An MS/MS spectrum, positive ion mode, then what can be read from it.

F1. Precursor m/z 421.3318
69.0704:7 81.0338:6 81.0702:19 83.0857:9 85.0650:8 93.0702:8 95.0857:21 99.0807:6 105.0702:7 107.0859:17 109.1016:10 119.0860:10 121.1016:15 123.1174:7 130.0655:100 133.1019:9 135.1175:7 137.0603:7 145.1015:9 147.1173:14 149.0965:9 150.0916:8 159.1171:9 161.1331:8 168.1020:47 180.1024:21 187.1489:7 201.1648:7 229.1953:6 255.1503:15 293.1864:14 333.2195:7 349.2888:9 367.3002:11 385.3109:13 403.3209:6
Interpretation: Tentative composition C26H45O4+. Much of the strong signal is not assigned to this ion. Elutes at 259 s.

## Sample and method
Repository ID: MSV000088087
